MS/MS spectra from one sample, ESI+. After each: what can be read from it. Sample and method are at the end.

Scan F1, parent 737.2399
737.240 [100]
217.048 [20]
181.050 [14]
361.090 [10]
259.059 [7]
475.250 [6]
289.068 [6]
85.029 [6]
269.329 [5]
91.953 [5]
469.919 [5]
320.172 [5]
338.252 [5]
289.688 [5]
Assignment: Likely formula C36H42O15 ([M+Na]+, ion C36H42NaO15+). This scan alone may not settle the call. Estimated probability 0.72. It comes off at 3.6 min.
Peak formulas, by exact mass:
  85.029 C4H5O2+
  181.050 C9H9O4+
  217.048 C10H10NaO4+
  259.059 C12H12NaO5+
  289.068 C13H14NaO6+
  361.090 C16H18NaO8+
  475.250 C30H35O5+
  737.240 precursor

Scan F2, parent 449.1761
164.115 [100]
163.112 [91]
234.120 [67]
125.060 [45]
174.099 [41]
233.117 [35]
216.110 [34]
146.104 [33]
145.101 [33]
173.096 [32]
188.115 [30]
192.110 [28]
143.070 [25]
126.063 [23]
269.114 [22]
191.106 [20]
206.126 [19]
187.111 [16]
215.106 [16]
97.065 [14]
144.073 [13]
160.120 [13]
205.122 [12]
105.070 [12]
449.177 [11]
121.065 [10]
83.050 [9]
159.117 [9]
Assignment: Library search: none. No confident formula. Precursor loses C6H12O6 to 269.114. By mass alone: 163.112 C11H15O+, 159.117 C12H15+, 145.101 C11H13+, 143.070 C7H11O3+, 125.060 C7H9O2+, 121.065 C8H9O+, 105.070 C8H9+, 97.065 C6H9O+, 83.050 C5H7O+. It comes off at 3.6 min.

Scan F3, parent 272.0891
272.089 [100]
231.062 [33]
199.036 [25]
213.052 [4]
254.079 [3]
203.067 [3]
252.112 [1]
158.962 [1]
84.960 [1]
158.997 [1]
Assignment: Ion formula probably C13H15NNaO4+. Another ion of the same compound would help confirm this. Estimated probability 0.87. It comes off at 3.6 min.
Peak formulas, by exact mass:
  199.036 C10H8NaO3+ (C3H7NO lost)
  203.067 C10H12NaO3+ (C3H3NO lost)
  213.052 C11H10NaO3+ (C2H5NO lost)
  231.062 C11H12NaO4+ (C2H3N lost)
  254.079 C13H13NNaO3+ (H2O lost)
  272.089 precursor

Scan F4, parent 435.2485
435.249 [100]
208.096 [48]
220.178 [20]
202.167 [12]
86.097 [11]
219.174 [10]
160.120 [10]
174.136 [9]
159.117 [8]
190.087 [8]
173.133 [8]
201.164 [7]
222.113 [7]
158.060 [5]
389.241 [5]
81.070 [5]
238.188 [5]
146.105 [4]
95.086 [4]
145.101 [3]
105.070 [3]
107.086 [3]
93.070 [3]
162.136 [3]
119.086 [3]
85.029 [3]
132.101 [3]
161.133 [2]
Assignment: Ion formula probably C23H35N2O6+. This scan alone may not settle the call. Estimated probability 0.86. It comes off at 3.5 min.
Candidates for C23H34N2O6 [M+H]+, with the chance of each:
  CCC(C)C(C(=O)O)N(C(=O)CCCCCO)C(=O)C(Cc1ccccc1)NC(C)=O (in silico) (10%)
  not listed (90%)
Peak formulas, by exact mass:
  81.070 C6H9+
  85.029 C4H5O2+
  86.097 C5H12N+
  93.070 C7H9+
  95.086 C7H11+
  105.070 C8H9+
  107.086 C8H11+
  119.086 C9H11+
  145.101 C11H13+
  158.060 C10H8NO+
  159.117 C12H15+
  161.133 C12H17+
  173.133 C13H17+
  190.087 C11H12NO2+
  201.164 C15H21+
  208.096 C11H14NO3+
  222.113 C12H16NO3+
  435.249 precursor

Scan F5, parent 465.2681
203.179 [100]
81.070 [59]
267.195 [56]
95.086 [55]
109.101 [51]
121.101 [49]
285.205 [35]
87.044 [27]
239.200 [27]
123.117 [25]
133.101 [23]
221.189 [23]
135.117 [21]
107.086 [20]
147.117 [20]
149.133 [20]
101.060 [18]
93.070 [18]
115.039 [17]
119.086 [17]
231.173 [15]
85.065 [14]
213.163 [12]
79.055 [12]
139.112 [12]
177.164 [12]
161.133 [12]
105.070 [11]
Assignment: Likely formula C22H40O10 ([M+H]+, ion C22H41O10+). Estimated probability 0.74. It comes off at 3.6 min.
Peak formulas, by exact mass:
  79.055 C6H7+
  81.070 C6H9+
  85.065 C5H9O+
  87.044 C4H7O2+
  93.070 C7H9+
  95.086 C7H11+
  101.060 C5H9O2+
  105.070 C8H9+
  107.086 C8H11+
  109.101 C8H13+
  115.039 C5H7O3+
  119.086 C9H11+
  121.101 C9H13+
  123.117 C9H15+
  133.101 C10H13+
  135.117 C10H15+
  139.112 C9H15O+
  147.117 C11H15+
  149.133 C11H17+
  161.133 C12H17+
  177.164 C13H21+
  203.179 C15H23+
  213.163 C16H21+
  221.189 C15H25O+
  239.200 C15H27O2+
  267.195 C16H27O3+

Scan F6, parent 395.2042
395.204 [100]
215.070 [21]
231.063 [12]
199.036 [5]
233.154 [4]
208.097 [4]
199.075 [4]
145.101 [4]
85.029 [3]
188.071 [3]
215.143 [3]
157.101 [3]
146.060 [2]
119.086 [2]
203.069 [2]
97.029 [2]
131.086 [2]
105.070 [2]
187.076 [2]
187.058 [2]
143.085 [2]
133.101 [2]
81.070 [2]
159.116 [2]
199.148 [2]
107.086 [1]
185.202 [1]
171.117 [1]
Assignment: Likely formula C19H32O7 ([M+Na]+, ion C19H32NaO7+). Another ion of the same compound would help confirm this. Estimated probability 0.86. It comes off at 3.5 min.
Peak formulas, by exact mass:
  81.070 C6H9+
  85.029 C4H5O2+
  97.029 C5H5O2+
  105.070 C8H9+
  107.086 C8H11+
  119.086 C9H11+
  131.086 C10H11+
  133.101 C10H13+
  143.085 C11H11+
  145.101 C11H13+
  157.101 C12H13+
  159.116 C12H15+
  171.117 C13H15+
  187.058 C6H12NaO5+
  187.076 C12H11O2+
  199.075 C13H11O2+
  199.148 C15H19+
  215.070 C13H11O3+
  215.143 C15H19O+
  233.154 C15H21O2+
  395.204 precursor

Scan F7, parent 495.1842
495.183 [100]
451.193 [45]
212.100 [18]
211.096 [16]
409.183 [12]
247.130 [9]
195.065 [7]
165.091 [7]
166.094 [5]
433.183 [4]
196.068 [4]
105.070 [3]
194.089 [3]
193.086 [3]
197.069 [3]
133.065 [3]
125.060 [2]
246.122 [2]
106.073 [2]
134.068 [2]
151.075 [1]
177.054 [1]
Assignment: Ion formula probably C22H32NaO11+. Estimated probability 0.59. It comes off at 3.4 min.
Peak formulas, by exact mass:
  105.070 C8H9+
  125.060 C7H9O2+
  133.065 C9H9O+
  165.091 C10H13O2+
  193.086 C11H13O3+
  195.065 C10H11O4+
  211.096 C11H15O4+
  247.130 C13H20NaO3+
  409.183 C19H30NaO8+ (C3H2O3 lost)
  433.183 C21H30NaO8+ (CH2O3 lost)
  451.193 C21H32NaO9+ (CO2 lost)
  495.183 precursor

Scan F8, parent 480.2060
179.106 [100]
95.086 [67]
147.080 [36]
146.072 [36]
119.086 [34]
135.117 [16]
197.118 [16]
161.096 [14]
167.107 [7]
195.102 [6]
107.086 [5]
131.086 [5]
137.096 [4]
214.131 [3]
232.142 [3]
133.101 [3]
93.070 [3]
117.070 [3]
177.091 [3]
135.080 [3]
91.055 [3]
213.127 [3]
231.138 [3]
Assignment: Ion formula probably C20H34NO12+. Estimated probability 0.52. It comes off at 3.5 min.
Peak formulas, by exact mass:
  95.086 C7H11+
  107.086 C8H11+
  119.086 C9H11+
  131.086 C10H11+
  135.117 C10H15+
  146.072 C10H10O+•
  147.080 C10H11O+
  161.096 C11H13O+
  167.107 C10H15O2+
  179.106 C11H15O2+
  195.102 C11H15O3+
  197.118 C11H17O3+

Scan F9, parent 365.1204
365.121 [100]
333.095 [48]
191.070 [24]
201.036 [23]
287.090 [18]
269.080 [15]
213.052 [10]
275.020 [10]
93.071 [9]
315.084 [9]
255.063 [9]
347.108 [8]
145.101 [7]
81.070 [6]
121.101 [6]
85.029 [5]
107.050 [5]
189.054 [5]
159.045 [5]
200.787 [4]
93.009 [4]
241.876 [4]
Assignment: Ion formula probably C16H22NaO8+. Estimated probability 0.63. It comes off at 3.4 min.
Peak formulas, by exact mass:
  81.070 C6H9+
  85.029 C4H5O2+
  93.071 C7H9+
  107.050 C7H7O+
  121.101 C9H13+
  145.101 C11H13+
  159.045 C10H7O2+
  189.054 C11H9O3+
  191.070 C11H11O3+
  201.036 C6H10NaO6+
  213.052 C11H10NaO3+
  287.090 C14H16NaO5+ (C2H6O3 lost)
  333.095 C15H18NaO7+ (CH4O lost)
  365.121 precursor

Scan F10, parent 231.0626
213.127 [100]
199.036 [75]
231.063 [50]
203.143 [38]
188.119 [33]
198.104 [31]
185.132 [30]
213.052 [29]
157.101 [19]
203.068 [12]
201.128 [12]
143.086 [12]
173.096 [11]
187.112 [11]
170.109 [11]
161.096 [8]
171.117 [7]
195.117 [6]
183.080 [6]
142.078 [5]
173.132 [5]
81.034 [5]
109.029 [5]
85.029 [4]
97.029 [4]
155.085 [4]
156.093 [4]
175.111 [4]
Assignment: Likely formula C11H12O4 ([M+Na]+, ion C11H12NaO4+). Much of the strong signal is not assigned to this ion. It comes off at 3.5 min.

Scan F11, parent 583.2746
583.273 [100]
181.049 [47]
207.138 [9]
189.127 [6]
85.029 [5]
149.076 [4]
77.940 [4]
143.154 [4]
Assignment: Ion formula probably C29H43O12+. Estimated probability 0.71. It comes off at 3.6 min.
Peak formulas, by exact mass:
  85.029 C4H5O2+
  181.049 C9H9O4+
  189.127 C13H17O+
  207.138 C13H19O2+
  583.273 precursor

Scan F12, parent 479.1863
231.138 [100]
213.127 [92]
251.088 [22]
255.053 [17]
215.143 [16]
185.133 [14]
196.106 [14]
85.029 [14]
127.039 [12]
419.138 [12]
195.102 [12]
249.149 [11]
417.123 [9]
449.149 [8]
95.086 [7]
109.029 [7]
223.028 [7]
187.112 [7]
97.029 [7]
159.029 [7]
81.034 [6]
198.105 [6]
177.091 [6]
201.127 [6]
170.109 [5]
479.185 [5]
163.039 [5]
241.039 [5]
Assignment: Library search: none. Formula candidates: C19H31N2O12+ (score 0.68, explains 77%). If C19H31N2O12+: peaks explained: 251.088 C8H15N2O7+, 249.149 C15H21O3+, 231.138 C15H19O2+, 215.143 C15H19O+, 213.127 C15H17O+, 201.127 C14H17O+, 195.102 C11H15O3+, 187.112 C13H15O+, 185.133 C14H17+, 177.091 C11H13O2+, 163.039 C9H7O3+, 159.029 C6H7O5+, 127.039 C6H7O3+, 109.029 C6H5O2+, 97.029 C5H5O2+, 95.086 C7H11+, 85.029 C4H5O2+, 81.034 C5H5O+. It comes off at 3.5 min.

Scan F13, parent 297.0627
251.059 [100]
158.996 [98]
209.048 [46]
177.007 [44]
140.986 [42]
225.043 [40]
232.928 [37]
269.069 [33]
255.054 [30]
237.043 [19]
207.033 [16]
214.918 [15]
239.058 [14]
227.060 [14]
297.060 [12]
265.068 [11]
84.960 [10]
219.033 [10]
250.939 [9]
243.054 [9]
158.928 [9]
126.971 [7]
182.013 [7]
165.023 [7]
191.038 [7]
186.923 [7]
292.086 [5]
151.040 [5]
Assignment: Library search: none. No confident formula. Precursor loses CO to 269.069, C2H2O to 255.054, CH2O2 to 251.059, C2H4O2 to 237.043. It comes off at 3.5 min.

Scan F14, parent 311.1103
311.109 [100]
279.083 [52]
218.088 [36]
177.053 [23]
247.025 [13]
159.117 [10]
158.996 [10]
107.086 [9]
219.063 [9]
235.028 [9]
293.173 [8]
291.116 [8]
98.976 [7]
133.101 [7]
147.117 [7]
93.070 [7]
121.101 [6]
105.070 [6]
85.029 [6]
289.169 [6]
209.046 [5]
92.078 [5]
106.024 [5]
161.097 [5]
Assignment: Likely formula C13H20O7 ([M+Na]+, ion C13H20NaO7+). This scan alone may not settle the call. Estimated probability 0.89. It comes off at 3.6 min.
Peak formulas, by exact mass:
  85.029 C4H5O2+
  93.070 C7H9+
  105.070 C8H9+
  107.086 C8H11+
  121.101 C9H13+
  133.101 C10H13+
  147.117 C11H15+
  159.117 C12H15+
  161.097 C11H13O+
  177.053 C8H10NaO3+
  219.063 C10H12NaO4+ (C3H8O3 lost)
  279.083 C12H16NaO6+ (CH4O lost)
  311.109 precursor

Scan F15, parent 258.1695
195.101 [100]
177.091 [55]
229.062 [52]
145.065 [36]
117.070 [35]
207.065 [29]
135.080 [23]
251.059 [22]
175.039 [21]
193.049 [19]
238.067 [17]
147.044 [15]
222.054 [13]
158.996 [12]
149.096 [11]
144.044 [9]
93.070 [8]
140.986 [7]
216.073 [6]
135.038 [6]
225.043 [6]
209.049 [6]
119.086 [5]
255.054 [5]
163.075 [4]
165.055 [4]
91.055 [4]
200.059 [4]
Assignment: Likely formula C13H20O4 ([M+NH4]+, ion C13H24NO4+). Estimated probability 0.78. It comes off at 3.5 min.
Peak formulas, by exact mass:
  93.070 C7H9+
  117.070 C9H9+
  119.086 C9H11+
  135.080 C9H11O+
  145.065 C10H9O+
  149.096 C10H13O+
  163.075 C10H11O2+ (C3H13NO2 lost)
  177.091 C11H13O2+ (C2H11NO2 lost)
  195.101 C11H15O3+ (C2H9NO lost)

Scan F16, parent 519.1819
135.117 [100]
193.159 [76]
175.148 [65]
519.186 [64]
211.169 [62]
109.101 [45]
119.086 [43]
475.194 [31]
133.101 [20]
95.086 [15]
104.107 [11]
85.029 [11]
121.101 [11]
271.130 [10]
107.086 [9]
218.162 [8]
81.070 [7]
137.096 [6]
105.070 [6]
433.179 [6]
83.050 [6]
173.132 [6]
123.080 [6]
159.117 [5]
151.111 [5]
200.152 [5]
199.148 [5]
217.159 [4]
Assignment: Ion formula probably C24H32NaO11+. Another ion of the same compound would help confirm this. Estimated probability 0.70. It comes off at 3.5 min.
Peak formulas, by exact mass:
  81.070 C6H9+
  83.050 C5H7O+
  85.029 C4H5O2+
  95.086 C7H11+
  105.070 C8H9+
  107.086 C8H11+
  109.101 C8H13+
  119.086 C9H11+
  121.101 C9H13+
  123.080 C8H11O+
  133.101 C10H13+
  135.117 C10H15+
  137.096 C9H13O+
  151.111 C10H15O+
  159.117 C12H15+
  173.132 C13H17+
  175.148 C13H19+
  193.159 C13H21O+
  199.148 C15H19+
  211.169 C13H23O2+
  217.159 C15H21O+
  271.130 C15H20NaO3+
  475.194 C23H32NaO9+ (CO2 lost)
  519.186 precursor

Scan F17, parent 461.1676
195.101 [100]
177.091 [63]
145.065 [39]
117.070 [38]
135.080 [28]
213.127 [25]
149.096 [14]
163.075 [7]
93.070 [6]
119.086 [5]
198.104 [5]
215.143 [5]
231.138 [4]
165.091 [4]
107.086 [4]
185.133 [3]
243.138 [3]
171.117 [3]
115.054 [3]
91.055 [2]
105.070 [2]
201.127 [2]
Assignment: Ion formula probably C24H26N2NaO6+. Another ion of the same compound would help confirm this. Estimated probability 0.62. It comes off at 3.4 min.
Peak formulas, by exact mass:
  93.070 C7H9+
  117.070 C9H9+
  119.086 C9H11+
  135.080 C9H11O+
  145.065 C10H9O+
  149.096 C10H13O+
  163.075 C10H11O2+
  177.091 C11H13O2+
  195.101 C11H15O3+
  213.127 C15H17O+
  215.143 C15H19O+
  231.138 C15H19O2+

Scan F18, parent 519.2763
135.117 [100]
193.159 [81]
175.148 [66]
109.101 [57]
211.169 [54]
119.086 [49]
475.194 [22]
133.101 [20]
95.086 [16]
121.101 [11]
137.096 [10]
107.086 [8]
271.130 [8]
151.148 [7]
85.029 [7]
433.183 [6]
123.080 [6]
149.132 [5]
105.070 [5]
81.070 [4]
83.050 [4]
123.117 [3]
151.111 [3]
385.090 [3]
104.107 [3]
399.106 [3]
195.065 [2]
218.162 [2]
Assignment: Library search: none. Formula candidates: C29H43O6S+ (score 0.12, explains 86%). By mass alone: 151.148 C11H19+, 137.096 C9H13O+, 135.117 C10H15+, 133.101 C10H13+, 123.080 C8H11O+, 121.101 C9H13+, 119.086 C9H11+, 109.101 C8H13+, 107.086 C8H11+, 105.070 C8H9+, 95.086 C7H11+, 85.029 C4H5O2+. It comes off at 3.5 min.

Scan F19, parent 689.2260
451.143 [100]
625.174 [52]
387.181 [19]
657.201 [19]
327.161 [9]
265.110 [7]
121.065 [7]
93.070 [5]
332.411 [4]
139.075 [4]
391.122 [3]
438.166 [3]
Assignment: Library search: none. No confident formula. Precursor loses CH4O to 657.201. By mass alone: 121.065 C8H9O+, 93.070 C7H9+. It comes off at 3.5 min.

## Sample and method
Organism: Stachytarpheta cayennensis
Acquired on: Q Exactive
Material: plant
Extract: methanol-water (4:1)
Method: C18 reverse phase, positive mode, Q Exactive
Latitude and longitude as deposited: 21.62 N, 158.01 W
Data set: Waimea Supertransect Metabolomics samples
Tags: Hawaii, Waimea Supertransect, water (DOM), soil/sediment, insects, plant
